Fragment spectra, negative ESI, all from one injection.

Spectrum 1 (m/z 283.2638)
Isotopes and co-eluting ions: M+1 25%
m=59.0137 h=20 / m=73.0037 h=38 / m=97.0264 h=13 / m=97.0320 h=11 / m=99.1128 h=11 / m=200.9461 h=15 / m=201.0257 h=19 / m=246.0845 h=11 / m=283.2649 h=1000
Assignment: Ion formula C18H35O2-; adduct and structure open. This scan alone may not settle the call. Retention time: 11.1 min. Energy setting: 30.

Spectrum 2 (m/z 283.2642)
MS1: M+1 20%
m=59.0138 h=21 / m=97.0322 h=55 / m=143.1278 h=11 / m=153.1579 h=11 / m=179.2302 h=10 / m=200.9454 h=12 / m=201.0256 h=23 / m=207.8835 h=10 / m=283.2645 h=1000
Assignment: C18H35O2-; most likely C18H36O2 as [M-H]-. No structure assigned. Retention time: 10.9 min. Energy setting: 30.

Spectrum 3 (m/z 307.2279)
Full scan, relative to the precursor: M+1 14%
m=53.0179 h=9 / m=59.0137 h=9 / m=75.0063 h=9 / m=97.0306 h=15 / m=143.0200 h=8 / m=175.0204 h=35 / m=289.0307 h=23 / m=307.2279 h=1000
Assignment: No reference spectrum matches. Formula: undetermined. Small ions: 97.0306 C5H5O2-, 59.0137 C2H3O2-. Retention time: 10.9 min. Energy setting: 30.

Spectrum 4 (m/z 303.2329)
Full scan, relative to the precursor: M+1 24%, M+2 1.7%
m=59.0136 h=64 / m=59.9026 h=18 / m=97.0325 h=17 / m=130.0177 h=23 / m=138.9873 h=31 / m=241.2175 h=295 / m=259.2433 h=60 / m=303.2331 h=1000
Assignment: Ion formula C20H31O2-; adduct and structure open. Retention time: 10.9 min. Energy setting: 30.

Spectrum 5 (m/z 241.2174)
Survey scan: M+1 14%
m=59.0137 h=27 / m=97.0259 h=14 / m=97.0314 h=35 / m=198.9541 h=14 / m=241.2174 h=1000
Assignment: Tentative composition C15H29O2-. Retention time: 11.3 min. Energy setting: 30.

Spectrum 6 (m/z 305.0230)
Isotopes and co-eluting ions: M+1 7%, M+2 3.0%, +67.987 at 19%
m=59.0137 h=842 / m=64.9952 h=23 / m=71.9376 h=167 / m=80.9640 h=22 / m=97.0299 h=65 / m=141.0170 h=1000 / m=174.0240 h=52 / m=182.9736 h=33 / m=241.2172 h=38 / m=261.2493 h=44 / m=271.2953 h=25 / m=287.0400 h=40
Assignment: Likely salt cluster ion: C8H12O8Na3-. Confidence 0.96. Retention time: 11.0 min. Energy setting: 30.

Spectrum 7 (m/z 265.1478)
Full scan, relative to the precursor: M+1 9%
m=82.9760 h=8 / m=92.1289 h=9 / m=96.9601 h=275 <HO4S-> / m=97.0322 h=11 / m=121.0297 h=33 / m=133.0091 h=34 / m=137.9867 h=9 / m=221.0233 h=9 / m=265.1479 h=1000 <C12H25O4S- precursor>
Assignment: [M-H]- of C12H26O4S; probably Dodecyl sulfate, CCCCCCCCCCCCOS(=O)(=O)O or a near isomer. Class: Organic sulfuric acids and derivatives. Confidence 0.74. Retention time: 11.1 min. Energy setting: 30.
Ranked candidates for C12H26O4S [M-H]-: Dodecyl sulfate, CCCCCCCCCCCCOS(=O)(=O)O: 0.74; something else: 0.26

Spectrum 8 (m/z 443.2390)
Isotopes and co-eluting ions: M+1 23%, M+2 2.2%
m=59.0137 h=283 <C2H3O2-> / m=63.0669 h=24 / m=72.0235 h=61 / m=72.0277 h=97 / m=97.0265 h=28 / m=97.0318 h=52 <C2H6FO3-> / m=136.0918 h=24 / m=138.9869 h=32 / m=141.0170 h=162 <C4H4F3O2-> / m=257.8519 h=23 / m=265.9538 h=24 / m=279.2083 h=20 / m=279.2328 h=1000 / m=333.3866 h=31 / m=361.2359 h=472 / m=431.1307 h=24
Assignment: Probably FA 22:5, C22H34O2, as [M+CF3COO]-. This ion alone may not settle the call. Confidence 0.80. Retention time: 11.2 min. Energy setting: 30.

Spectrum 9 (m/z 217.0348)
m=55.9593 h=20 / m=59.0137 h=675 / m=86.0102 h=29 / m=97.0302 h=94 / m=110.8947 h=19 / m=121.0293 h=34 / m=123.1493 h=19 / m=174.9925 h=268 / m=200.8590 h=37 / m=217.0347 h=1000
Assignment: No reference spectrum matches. Formula: undetermined. Small ions: 97.0302 C5H5O2-, 59.0137 C2H3O2-. The spectrum may be mixed. Retention time: 11.2 min. Energy setting: 30.

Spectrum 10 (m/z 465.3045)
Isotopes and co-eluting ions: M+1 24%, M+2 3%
m=59.0138 h=115 <C2H3O2-> / m=78.9592 h=27 / m=96.9602 h=635 <HO4S-> / m=97.0278 h=30 / m=97.0331 h=24 / m=136.0610 h=16 / m=465.3051 h=1000 <C27H45O4S- precursor>
Assignment: [M-H]- of C27H46O4S; probably cholesterol sulfate, CC(C)CCCC(C)C1CCC2C3CC=C4CC(OS(=O)(=O)O)CCC4(C)C3CCC12C or a near isomer. Class: Steroids and steroid derivatives. This scan alone may not settle the call. Confidence 0.75. Retention time: 11.0 min. Energy setting: 30.
Ranked candidates for C27H46O4S [M-H]-: cholesterol sulfate, CC(C)CCCC(C)C1CCC2C3CC=C4CC(OS(=O)(=O)O)CCC4(C)C3CCC12C: 0.45; CC(CCC(C)(C)C)C1CCC2C3CC=C4CC(OS(=O)(=O)O)CCC4(C)C3CCC12C: 0.10; CC(C)CCCC(C)C1CC2C3CC=C4CC(OS(=O)(=O)O)CCC4(C)C3CCC2(C)C1: 0.03; something else: 0.42

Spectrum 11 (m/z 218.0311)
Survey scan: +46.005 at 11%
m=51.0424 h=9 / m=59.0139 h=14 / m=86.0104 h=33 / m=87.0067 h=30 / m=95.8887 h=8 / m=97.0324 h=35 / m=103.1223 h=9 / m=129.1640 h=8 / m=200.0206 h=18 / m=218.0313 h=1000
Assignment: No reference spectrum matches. Formula: undetermined. Mass differences fit H2O to 200.0206. Small ions: 59.0139 C2H3O2-. Retention time: 11.1 min. Energy setting: 30.

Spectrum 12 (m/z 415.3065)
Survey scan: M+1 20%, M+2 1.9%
m=59.0137 h=1000 <C2H3O2-> / m=60.0405 h=31 / m=91.0402 h=75 <C3H7O3-> / m=97.0265 h=42 / m=97.0322 h=85 / m=213.2405 h=32 / m=351.4044 h=31
Assignment: Tentative composition C23H43O6-. Confidence 0.72. Retention time: 11.0 min. Energy setting: 30.

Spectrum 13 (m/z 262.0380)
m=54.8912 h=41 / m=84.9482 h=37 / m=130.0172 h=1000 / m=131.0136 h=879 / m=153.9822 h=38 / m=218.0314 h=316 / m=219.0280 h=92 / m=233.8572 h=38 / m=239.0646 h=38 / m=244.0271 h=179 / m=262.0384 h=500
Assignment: Likely metal adduct ion. Confidence 0.60. Retention time: 11.1 min. Energy setting: 30.

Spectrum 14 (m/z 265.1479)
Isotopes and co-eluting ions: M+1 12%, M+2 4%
m=72.0895 h=57 / m=72.9038 h=8 / m=96.9602 h=311 <HO4S-> / m=97.0297 h=26 <C5H5O2-> / m=121.0296 h=98 / m=133.0090 h=41 / m=141.0169 h=12 / m=188.9234 h=9 / m=221.0230 h=19 / m=225.0966 h=10 / m=265.1479 h=1000 <C12H25O4S- precursor>
Assignment: [M-H]- of C12H26O4S; probably Dodecyl sulfate, CCCCCCCCCCCCOS(=O)(=O)O or a near isomer. Class: Organic sulfuric acids and derivatives. Confidence 0.72. Retention time: 11.3 min. Energy setting: 30.
Ranked candidates for C12H26O4S [M-H]-: Dodecyl sulfate, CCCCCCCCCCCCOS(=O)(=O)O: 0.72; something else: 0.28

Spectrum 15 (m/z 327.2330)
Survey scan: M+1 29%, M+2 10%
m=59.0137 h=561 <C2H3O2-> / m=97.0274 h=171 / m=97.0327 h=149 / m=170.1568 h=107 / m=283.2422 h=798 <C21H31-> / m=327.2335 h=1000 <C22H31O2- precursor>
Assignment: A weak lead: FA 22:6, C22H32O2, [M-H]-. Confidence 0.53. Retention time: 11.3 min. Energy setting: 30.

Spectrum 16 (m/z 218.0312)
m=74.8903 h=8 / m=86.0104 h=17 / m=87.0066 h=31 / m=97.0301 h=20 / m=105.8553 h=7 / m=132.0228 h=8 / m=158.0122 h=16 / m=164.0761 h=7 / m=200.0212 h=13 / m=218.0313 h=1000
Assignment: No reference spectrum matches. Formula: undetermined. Mass differences fit H2O to 200.0212. Retention time: 10.9 min. Energy setting: 30.

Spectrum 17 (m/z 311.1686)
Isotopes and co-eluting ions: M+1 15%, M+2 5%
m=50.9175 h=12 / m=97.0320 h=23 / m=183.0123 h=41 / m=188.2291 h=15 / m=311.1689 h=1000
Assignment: Tentative composition C17H27O3S-. Retention time: 10.9 min. Energy setting: 30.

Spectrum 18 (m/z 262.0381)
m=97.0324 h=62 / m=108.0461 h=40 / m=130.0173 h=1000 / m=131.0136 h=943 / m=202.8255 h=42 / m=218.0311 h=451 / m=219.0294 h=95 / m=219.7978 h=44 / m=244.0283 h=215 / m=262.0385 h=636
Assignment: Likely metal adduct ion. Confidence 0.60. Retention time: 11.3 min. Energy setting: 30.

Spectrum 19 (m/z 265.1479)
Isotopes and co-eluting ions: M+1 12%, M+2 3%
m=72.0883 h=51 / m=96.9602 h=293 <HO4S-> / m=97.0313 h=27 / m=121.0296 h=94 / m=131.0140 h=16 / m=133.0094 h=58 / m=175.1926 h=12 / m=221.0232 h=19 / m=233.1468 h=9 / m=245.2668 h=10 / m=247.0163 h=8 / m=265.1479 h=1000 <C12H25O4S- precursor>
Assignment: [M-H]- of C12H26O4S; a weak lead is Dodecyl sulfate, CCCCCCCCCCCCOS(=O)(=O)O or something close to it. This spectrum alone may not be enough to confirm it. Confidence 0.50. Retention time: 10.9 min. Energy setting: 30.
Ranked candidates for C12H26O4S [M-H]-: Dodecyl sulfate, CCCCCCCCCCCCOS(=O)(=O)O: 0.50; something else: 0.50

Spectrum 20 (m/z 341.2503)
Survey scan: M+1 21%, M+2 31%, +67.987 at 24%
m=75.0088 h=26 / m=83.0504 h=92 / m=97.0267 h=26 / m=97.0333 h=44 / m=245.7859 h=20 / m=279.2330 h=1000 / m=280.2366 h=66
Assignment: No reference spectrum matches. Candidate ion formulas, none certain: C23H33O2- (58% of fragment height). The first would be C23H34O2 as [M-H]-. Retention time: 11.2 min. Energy setting: 30.

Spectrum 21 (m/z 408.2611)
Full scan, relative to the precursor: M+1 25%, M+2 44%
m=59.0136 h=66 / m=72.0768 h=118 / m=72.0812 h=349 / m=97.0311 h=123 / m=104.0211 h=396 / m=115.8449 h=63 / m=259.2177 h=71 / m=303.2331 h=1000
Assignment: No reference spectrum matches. Formula: undetermined. Small ions: 72.0812 C4H10N-, 59.0136 C2H3O2-. Retention time: 11.2 min. Energy setting: 30.

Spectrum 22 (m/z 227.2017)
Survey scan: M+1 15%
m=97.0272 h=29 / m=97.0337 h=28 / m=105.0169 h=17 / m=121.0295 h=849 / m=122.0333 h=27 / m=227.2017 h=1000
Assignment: C14H27O2-; most likely C14H28O2 as [M-H]-. No structure assigned. Retention time: 11.0 min. Energy setting: 30.

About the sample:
Organism: Mus musculus
Mass spectrometer: Thermo Q Exactive Plus Orbitrap
Preparation in this study: Cell pellets extracted with methyl-tert-butyl ether in HCl/methanol with SPLASH lipid standards; organic phase dried. Reversed-phase C18 LC (Vanquish Horizon), Q Exactive Plus, positive and negative modes, ddMS2.
Strain: N2A Piezo1 knockout cell line
Material: Neuro2A cells
Time: 48 hours after transfection
Method: negative ionization, reversed phase lipidomics
Run details: chromatography: Reversed phase; Agilent InfinityLab Poroshell 120 EC-C18 (100 x 3mm,2.7um)
Project: Analysis of lipid profiles of N2A-Pz1-KO cells expressing tdTOMATO-vector (mock), TMEM120A, or TMEM120B
